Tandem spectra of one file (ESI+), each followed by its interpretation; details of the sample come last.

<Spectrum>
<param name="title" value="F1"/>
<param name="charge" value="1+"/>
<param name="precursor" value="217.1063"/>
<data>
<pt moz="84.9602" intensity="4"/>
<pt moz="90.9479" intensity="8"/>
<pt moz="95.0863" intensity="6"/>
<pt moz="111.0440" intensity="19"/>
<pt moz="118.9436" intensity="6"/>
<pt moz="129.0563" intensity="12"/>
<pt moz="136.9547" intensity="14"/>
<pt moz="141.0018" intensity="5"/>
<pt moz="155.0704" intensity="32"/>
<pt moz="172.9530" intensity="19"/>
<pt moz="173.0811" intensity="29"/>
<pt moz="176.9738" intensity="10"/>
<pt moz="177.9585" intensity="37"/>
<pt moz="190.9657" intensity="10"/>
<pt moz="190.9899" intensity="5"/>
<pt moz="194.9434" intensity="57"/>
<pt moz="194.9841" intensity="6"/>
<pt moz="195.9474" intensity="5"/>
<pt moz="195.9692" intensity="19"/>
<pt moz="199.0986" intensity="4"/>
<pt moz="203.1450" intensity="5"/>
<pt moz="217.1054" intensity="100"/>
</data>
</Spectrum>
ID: Composition C10H17O5+; not identified further. A better scan would help confirm this. Observed at 1.4 min.

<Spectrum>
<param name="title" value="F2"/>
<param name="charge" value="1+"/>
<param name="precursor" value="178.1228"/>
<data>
<pt moz="88.0216" intensity="3"/>
<pt moz="90.9476" intensity="3"/>
<pt moz="91.0542" intensity="13" assignment="C7H7+ (loss of C4H9NO)"/>
<pt moz="108.9587" intensity="1"/>
<pt moz="113.9635" intensity="3"/>
<pt moz="119.0491" intensity="42" assignment="C8H7O+ (loss of C3H9N)"/>
<pt moz="120.0537" intensity="4"/>
<pt moz="121.0661" intensity="2"/>
<pt moz="128.9522" intensity="1"/>
<pt moz="131.9743" intensity="4"/>
<pt moz="135.0439" intensity="4"/>
<pt moz="136.0772" intensity="1"/>
<pt moz="136.9543" intensity="2"/>
<pt moz="149.9869" intensity="2"/>
<pt moz="150.0551" intensity="4"/>
<pt moz="155.9759" intensity="1"/>
<pt moz="156.9830" intensity="2"/>
<pt moz="160.0409" intensity="1"/>
<pt moz="161.0977" intensity="1"/>
<pt moz="172.9524" intensity="3"/>
<pt moz="178.1225" intensity="100" assignment="precursor"/>
</data>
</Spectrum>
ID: Composition C11H16NO+; not identified further. A better scan would help confirm this. Observed at 1.5 min.

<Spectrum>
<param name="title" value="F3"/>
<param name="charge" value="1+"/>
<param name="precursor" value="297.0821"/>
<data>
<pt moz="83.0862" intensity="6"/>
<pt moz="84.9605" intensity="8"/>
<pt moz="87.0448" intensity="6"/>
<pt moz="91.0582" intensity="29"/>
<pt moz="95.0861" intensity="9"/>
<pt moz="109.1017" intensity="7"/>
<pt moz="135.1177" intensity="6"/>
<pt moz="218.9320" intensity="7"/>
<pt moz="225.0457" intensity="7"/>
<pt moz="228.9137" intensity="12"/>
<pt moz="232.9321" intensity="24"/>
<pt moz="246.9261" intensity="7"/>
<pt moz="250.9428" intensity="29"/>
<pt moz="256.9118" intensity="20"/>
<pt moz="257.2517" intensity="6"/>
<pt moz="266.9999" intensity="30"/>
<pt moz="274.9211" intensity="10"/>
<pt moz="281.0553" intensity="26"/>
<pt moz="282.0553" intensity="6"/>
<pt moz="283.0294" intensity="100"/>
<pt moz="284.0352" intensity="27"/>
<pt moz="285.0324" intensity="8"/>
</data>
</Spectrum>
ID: Fragments with one fitting formula: 135.1177 C10H15+, 95.0861 C7H11+, 87.0448 C4H7O2+, 83.0862 C6H11+. No confident formula. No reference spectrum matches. Observed at 1.5 min.

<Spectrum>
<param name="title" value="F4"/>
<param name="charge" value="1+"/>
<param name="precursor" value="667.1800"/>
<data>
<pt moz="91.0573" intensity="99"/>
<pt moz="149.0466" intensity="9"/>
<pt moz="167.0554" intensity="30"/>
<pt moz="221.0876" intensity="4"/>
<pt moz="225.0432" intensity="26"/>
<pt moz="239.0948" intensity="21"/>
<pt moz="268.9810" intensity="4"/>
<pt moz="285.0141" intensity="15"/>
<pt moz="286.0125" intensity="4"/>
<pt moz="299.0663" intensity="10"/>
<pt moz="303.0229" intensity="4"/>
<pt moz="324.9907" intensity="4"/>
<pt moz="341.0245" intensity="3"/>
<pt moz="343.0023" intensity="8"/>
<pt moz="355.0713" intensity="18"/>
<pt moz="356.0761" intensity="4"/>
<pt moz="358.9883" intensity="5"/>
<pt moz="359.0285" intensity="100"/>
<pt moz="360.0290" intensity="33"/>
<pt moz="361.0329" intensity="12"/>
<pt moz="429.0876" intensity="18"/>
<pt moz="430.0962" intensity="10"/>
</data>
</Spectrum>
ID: Reads as siloxane background ion. Observed at 1.4 min.

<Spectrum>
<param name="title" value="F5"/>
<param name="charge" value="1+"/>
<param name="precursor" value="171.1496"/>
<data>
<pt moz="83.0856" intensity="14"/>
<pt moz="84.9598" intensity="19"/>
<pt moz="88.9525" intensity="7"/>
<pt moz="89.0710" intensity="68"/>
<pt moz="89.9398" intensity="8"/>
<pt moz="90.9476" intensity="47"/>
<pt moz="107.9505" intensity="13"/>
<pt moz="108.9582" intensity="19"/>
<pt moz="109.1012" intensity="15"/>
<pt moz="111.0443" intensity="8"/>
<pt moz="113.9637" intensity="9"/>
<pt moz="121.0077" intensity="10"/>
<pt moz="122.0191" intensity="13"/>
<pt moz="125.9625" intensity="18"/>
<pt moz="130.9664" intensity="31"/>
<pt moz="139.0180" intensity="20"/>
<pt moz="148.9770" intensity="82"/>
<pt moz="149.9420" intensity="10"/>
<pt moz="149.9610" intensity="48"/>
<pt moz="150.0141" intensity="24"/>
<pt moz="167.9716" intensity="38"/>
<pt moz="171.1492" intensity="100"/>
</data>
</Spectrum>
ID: Tentative composition C9H19N2O+. Some main peaks are unassigned, so the spectrum may be mixed. Observed at 1.5 min.

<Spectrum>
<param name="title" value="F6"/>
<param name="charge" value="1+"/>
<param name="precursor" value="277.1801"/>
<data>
<pt moz="80.9485" intensity="6"/>
<pt moz="84.9603" intensity="4"/>
<pt moz="129.1379" intensity="4"/>
<pt moz="133.1201" intensity="4"/>
<pt moz="149.0234" intensity="100" assignment="C8H5O3+ (loss of C9H20)"/>
<pt moz="157.0516" intensity="4"/>
<pt moz="161.0971" intensity="7" assignment="C11H13O+ (loss of C6H12O2)"/>
<pt moz="179.1079" intensity="4"/>
<pt moz="197.8927" intensity="12"/>
<pt moz="199.9243" intensity="5"/>
<pt moz="203.1096" intensity="4"/>
<pt moz="213.9227" intensity="24"/>
<pt moz="215.9040" intensity="12"/>
<pt moz="221.1197" intensity="7"/>
<pt moz="231.9355" intensity="4"/>
<pt moz="235.1688" intensity="60" assignment="C15H23O2+ (loss of C2H2O)"/>
<pt moz="236.1757" intensity="6"/>
<pt moz="237.9122" intensity="19"/>
<pt moz="253.8801" intensity="28"/>
<pt moz="261.1875" intensity="7"/>
<pt moz="272.9264" intensity="4"/>
<pt moz="277.1797" intensity="79" assignment="precursor"/>
</data>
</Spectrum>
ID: Composition C17H25O3+; not identified further. A better scan would help confirm this. Observed at 1.4 min.
Ranked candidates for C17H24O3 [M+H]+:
  Onchidal, C=C1CCCC(C)(C)C1CC=C(C=O)C=COC(C)=O: 0.17
  none of these: 0.83

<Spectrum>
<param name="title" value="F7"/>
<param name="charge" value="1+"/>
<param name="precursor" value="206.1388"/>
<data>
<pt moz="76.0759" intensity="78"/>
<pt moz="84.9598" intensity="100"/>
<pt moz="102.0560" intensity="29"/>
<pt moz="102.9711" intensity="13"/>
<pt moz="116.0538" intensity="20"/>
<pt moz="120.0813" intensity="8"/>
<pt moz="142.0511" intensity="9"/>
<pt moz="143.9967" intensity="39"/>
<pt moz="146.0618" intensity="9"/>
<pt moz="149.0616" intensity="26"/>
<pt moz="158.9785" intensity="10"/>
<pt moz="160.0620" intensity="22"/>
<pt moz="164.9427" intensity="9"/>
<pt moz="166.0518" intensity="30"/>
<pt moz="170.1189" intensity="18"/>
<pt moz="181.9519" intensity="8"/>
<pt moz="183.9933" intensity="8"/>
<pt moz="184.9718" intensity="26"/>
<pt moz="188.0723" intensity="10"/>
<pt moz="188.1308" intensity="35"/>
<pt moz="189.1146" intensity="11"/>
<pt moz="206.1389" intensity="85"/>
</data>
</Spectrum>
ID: Composition C9H20NO4+; not identified further. Some main peaks are unassigned, so the spectrum may be mixed. Observed at 1.4 min.

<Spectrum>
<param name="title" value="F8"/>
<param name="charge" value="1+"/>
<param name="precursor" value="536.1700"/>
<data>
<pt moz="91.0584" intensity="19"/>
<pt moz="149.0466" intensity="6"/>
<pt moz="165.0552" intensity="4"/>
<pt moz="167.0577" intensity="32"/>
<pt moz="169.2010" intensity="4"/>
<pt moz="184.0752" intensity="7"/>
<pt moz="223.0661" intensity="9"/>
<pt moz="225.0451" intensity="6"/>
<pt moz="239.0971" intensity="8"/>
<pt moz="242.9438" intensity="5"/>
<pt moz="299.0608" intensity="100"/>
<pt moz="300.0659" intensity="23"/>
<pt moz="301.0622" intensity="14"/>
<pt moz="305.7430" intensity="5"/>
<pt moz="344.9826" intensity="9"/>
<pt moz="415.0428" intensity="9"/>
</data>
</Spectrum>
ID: Reads as siloxane background ion. Observed at 1.5 min.

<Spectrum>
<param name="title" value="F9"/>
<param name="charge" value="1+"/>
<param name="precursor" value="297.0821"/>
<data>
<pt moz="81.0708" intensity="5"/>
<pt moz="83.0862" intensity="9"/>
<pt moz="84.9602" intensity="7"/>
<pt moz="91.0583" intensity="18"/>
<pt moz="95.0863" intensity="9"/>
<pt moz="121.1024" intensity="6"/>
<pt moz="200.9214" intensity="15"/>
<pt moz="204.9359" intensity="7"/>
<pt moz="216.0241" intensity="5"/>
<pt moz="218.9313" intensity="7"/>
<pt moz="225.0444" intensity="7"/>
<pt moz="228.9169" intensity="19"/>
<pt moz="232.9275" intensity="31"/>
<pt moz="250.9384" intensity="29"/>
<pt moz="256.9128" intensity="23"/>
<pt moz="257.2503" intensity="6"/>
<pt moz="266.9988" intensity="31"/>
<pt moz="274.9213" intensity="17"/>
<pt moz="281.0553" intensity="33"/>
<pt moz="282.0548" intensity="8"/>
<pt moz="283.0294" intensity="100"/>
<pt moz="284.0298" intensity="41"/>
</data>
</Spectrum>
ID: Fragments with one fitting formula: 95.0863 C7H11+, 83.0862 C6H11+, 81.0708 C6H9+. No confident formula. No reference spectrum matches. Observed at 1.4 min.

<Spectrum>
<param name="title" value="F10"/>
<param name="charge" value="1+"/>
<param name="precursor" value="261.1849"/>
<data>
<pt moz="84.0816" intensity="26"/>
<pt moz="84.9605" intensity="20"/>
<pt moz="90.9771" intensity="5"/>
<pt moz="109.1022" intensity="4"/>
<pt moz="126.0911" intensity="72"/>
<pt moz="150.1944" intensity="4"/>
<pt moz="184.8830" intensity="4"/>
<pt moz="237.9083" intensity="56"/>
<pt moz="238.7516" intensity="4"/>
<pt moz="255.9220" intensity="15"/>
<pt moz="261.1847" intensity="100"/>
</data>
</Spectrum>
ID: Fragments with one fitting formula: 109.1022 C8H13+, 84.0816 C5H10N+. Possible markers: 84.0816 (lysine or pipecolate immonium). No confident formula. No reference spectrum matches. Observed at 1.4 min.

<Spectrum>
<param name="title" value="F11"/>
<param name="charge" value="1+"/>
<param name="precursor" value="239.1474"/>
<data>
<pt moz="81.0701" intensity="34" assignment="C6H9+ (loss of C4H14O6)"/>
<pt moz="83.0861" intensity="7" assignment="C6H11+ (loss of C4H12O6)"/>
<pt moz="84.9605" intensity="5"/>
<pt moz="85.1018" intensity="14" assignment="C6H13+ (loss of C4H10O6)"/>
<pt moz="89.0598" intensity="100" assignment="C4H9O2+ (loss of C6H14O4)"/>
<pt moz="93.0705" intensity="7" assignment="C7H9+ (loss of C3H14O6)"/>
<pt moz="95.0855" intensity="35" assignment="C7H11+ (loss of C3H12O6)"/>
<pt moz="105.0337" intensity="27" assignment="C7H5O+ (loss of C3H18O5)"/>
<pt moz="109.1023" intensity="24"/>
<pt moz="121.1021" intensity="5"/>
<pt moz="123.0811" intensity="5" assignment="C8H11O+ (loss of C2H12O5)"/>
<pt moz="123.1180" intensity="8"/>
<pt moz="133.0859" intensity="51" assignment="C6H13O3+ (loss of C4H10O3)"/>
<pt moz="135.1180" intensity="7"/>
<pt moz="163.0775" intensity="19"/>
<pt moz="181.1247" intensity="6"/>
<pt moz="194.9456" intensity="6"/>
<pt moz="195.1261" intensity="7"/>
<pt moz="216.9166" intensity="5"/>
<pt moz="217.9619" intensity="6"/>
<pt moz="223.0667" intensity="15"/>
<pt moz="225.0430" intensity="37"/>
</data>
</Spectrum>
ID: [M+H]+ of C10H22O6; best candidate, uncertain: pentaethylene glycol, OCCOCCOCCOCCOCCO. A better scan would help confirm this. Observed at 1.4 min.
Ranked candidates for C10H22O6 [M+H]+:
  pentaethylene glycol, OCCOCCOCCOCCOCCO: 0.50
  none of these: 0.50

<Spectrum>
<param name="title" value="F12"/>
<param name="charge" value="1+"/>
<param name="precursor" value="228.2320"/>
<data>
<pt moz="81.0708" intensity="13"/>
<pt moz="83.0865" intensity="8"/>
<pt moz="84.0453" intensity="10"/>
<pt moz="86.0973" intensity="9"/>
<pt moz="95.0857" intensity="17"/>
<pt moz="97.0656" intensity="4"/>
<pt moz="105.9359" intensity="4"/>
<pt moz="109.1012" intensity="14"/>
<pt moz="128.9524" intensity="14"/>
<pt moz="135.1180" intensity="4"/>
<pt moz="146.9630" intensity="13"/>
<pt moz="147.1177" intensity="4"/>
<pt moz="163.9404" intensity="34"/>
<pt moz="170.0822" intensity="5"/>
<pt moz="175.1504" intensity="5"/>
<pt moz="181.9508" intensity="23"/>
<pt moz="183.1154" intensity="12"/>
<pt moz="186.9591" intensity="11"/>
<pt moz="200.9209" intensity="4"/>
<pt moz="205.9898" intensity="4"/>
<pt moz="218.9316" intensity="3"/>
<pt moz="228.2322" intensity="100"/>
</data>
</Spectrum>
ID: Composition C14H30NO+; not identified further. A better scan would help confirm this. Observed at 1.4 min.

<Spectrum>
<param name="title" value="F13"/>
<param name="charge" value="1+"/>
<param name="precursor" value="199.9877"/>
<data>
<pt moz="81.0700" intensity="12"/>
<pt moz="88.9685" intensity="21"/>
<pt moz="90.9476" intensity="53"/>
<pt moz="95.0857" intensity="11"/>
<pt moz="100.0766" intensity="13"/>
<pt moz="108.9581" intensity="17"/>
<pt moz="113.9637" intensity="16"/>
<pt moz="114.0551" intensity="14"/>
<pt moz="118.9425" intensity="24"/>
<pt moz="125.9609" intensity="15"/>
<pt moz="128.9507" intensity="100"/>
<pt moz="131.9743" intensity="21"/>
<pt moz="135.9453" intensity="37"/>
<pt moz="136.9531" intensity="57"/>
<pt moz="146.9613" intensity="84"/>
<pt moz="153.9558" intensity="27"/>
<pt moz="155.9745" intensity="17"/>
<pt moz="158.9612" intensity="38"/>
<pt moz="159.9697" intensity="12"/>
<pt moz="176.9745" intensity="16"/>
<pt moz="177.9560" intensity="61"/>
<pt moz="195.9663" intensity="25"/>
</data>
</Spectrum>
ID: Reads as inorganic or metal-containing ion. Observed at 1.5 min.

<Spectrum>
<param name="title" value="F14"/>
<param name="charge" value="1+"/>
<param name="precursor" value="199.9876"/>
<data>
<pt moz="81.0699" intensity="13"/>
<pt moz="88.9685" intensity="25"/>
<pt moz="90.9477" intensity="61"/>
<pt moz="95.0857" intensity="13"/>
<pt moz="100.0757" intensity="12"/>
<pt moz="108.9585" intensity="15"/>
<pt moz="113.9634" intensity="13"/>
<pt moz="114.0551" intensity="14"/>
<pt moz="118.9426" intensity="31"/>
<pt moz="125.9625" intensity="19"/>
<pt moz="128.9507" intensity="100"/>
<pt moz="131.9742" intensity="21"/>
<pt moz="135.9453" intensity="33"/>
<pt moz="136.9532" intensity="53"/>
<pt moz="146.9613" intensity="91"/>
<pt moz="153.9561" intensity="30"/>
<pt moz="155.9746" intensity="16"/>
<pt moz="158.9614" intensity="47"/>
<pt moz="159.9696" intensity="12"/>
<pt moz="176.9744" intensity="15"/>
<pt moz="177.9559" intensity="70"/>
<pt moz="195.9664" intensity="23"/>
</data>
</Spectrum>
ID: Reads as inorganic or metal-containing ion. Observed at 1.4 min.

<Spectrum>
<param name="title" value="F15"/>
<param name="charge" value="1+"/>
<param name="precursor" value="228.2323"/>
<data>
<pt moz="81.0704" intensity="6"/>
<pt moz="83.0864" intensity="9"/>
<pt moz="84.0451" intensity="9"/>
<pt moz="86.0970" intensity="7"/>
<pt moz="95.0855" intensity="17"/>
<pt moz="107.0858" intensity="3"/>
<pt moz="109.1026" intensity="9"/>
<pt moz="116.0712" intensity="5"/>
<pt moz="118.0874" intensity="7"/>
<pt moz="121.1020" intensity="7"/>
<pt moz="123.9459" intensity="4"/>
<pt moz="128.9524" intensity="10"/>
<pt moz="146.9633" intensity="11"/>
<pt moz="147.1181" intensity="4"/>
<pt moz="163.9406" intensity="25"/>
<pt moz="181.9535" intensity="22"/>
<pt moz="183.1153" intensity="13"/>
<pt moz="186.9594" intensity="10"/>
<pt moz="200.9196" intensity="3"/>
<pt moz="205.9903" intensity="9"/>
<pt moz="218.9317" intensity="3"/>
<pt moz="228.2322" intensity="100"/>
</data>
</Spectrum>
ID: Tentative composition C14H30NO+. Observed at 1.5 min.

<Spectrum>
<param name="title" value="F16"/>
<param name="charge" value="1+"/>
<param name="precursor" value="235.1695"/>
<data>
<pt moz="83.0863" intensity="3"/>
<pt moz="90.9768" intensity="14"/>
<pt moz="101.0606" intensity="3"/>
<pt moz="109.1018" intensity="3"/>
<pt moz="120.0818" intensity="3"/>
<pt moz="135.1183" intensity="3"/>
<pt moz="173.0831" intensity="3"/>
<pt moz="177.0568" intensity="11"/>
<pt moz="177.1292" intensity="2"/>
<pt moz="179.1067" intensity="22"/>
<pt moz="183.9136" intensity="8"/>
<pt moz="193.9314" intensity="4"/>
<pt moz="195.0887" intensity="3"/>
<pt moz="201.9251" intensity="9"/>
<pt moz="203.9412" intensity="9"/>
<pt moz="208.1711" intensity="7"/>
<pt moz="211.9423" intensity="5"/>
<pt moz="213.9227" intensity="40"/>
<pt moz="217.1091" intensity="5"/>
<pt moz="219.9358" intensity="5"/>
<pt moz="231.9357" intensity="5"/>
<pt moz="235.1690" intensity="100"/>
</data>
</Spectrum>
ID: Composition C15H23O2+; not identified further. A better scan would help confirm this. Observed at 1.4 min.

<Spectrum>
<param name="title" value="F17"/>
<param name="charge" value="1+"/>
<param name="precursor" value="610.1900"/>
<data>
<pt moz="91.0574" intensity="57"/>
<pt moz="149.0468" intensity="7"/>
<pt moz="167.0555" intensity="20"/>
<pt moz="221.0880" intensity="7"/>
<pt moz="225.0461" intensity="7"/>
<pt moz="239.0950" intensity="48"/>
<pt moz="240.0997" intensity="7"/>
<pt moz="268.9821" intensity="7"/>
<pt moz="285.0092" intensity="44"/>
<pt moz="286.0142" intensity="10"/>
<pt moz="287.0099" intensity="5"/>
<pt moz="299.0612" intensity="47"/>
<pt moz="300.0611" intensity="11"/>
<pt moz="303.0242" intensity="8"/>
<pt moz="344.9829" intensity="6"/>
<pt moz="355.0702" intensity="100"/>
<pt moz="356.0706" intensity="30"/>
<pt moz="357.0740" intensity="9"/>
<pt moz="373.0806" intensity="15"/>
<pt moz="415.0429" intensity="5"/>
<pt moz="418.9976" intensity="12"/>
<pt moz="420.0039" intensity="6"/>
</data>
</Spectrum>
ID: Reads as siloxane background ion. Observed at 1.5 min.

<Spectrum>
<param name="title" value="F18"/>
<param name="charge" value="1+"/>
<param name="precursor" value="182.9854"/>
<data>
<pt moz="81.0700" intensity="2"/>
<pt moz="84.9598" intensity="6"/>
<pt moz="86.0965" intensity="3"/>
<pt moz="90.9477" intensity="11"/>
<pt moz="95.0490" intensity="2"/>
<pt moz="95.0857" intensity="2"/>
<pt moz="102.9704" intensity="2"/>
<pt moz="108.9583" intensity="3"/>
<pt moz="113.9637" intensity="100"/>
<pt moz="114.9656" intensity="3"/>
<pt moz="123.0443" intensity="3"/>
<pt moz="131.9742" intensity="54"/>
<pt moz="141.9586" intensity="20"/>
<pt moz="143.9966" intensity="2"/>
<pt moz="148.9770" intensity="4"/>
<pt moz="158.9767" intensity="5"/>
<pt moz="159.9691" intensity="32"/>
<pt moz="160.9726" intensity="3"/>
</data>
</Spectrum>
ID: Reads as inorganic or metal-containing ion. Observed at 1.4 min.

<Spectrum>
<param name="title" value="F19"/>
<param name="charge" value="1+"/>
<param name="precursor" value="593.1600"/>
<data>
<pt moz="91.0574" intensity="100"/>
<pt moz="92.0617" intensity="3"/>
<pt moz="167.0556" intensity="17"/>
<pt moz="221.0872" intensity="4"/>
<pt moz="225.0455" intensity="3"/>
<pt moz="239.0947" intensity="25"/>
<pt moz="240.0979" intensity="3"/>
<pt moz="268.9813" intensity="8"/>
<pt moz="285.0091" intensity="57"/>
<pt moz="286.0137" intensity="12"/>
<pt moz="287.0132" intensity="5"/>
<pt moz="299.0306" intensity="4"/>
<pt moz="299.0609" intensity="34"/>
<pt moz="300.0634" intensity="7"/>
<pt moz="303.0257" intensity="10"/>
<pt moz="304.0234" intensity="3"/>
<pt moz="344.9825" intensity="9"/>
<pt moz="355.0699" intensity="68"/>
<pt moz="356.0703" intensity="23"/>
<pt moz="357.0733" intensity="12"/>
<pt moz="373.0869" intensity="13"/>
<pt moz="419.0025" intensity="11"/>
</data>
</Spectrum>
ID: Reads as siloxane background ion. Observed at 1.5 min.

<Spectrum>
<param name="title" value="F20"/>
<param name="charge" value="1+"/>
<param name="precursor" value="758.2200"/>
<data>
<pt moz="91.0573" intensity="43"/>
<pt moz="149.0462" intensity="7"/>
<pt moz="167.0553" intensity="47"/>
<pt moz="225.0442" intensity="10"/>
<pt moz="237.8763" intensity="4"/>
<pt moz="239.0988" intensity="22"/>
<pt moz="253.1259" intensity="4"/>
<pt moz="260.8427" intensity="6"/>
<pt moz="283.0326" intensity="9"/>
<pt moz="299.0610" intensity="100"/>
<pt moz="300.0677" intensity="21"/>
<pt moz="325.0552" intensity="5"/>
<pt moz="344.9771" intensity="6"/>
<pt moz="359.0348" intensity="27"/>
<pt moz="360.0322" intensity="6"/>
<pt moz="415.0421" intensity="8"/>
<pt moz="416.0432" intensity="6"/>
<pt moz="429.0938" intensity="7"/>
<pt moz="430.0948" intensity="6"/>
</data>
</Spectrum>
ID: Reads as siloxane background ion. Observed at 1.4 min.

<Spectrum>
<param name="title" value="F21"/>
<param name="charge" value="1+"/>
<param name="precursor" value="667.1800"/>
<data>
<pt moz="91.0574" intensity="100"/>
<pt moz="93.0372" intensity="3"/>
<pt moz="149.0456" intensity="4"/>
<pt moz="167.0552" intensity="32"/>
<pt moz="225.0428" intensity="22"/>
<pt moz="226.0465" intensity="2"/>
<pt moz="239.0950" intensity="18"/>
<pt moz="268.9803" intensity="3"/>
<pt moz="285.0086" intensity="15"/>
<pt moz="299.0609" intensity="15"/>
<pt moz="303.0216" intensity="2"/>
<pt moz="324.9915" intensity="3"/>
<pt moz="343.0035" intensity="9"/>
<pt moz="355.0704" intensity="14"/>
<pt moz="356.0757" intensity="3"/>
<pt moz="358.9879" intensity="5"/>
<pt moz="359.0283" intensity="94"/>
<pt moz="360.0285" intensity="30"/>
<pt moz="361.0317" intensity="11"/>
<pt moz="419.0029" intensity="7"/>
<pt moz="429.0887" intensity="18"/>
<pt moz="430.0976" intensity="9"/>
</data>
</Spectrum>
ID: Reads as siloxane background ion. Observed at 1.5 min.

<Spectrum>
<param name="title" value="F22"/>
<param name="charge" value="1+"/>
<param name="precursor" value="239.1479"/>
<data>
<pt moz="81.0708" intensity="23" assignment="C6H9+ (loss of C4H14O6)"/>
<pt moz="83.0863" intensity="15" assignment="C6H11+ (loss of C4H12O6)"/>
<pt moz="85.1020" intensity="15" assignment="C6H13+ (loss of C4H10O6)"/>
<pt moz="89.0597" intensity="100" assignment="C4H9O2+ (loss of C6H14O4)"/>
<pt moz="90.9775" intensity="7"/>
<pt moz="95.0857" intensity="36" assignment="C7H11+ (loss of C3H12O6)"/>
<pt moz="97.1017" intensity="8" assignment="C7H13+ (loss of C3H10O6)"/>
<pt moz="105.0346" intensity="23" assignment="C7H5O+ (loss of C3H18O5)"/>
<pt moz="107.0500" intensity="8" assignment="C7H7O+ (loss of C3H16O5)"/>
<pt moz="107.0864" intensity="8" assignment="C8H11+ (loss of C2H12O6)"/>
<pt moz="109.1024" intensity="23"/>
<pt moz="121.1022" intensity="8"/>
<pt moz="133.0862" intensity="52" assignment="C6H13O3+ (loss of C4H10O3)"/>
<pt moz="135.0450" intensity="5"/>
<pt moz="136.9055" intensity="6"/>
<pt moz="137.0970" intensity="6" assignment="C9H13O+ (loss of CH10O5)"/>
<pt moz="163.0777" intensity="20"/>
<pt moz="194.9461" intensity="8"/>
<pt moz="195.1246" intensity="8"/>
<pt moz="216.9192" intensity="7"/>
<pt moz="225.0428" intensity="31"/>
<pt moz="239.1487" intensity="6" assignment="precursor"/>
</data>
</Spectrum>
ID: Tentative composition C10H23O6+. Observed at 1.5 min.
Ranked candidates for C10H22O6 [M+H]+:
  pentaethylene glycol, OCCOCCOCCOCCOCCO: 0.34
  none of these: 0.66

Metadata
The study covers: Homo sapiens, Propionibacterium acnes
Instrument: Q Exactive
Preparation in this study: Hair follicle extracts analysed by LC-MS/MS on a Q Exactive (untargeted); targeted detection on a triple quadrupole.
Project: hair follicles propimycin detection
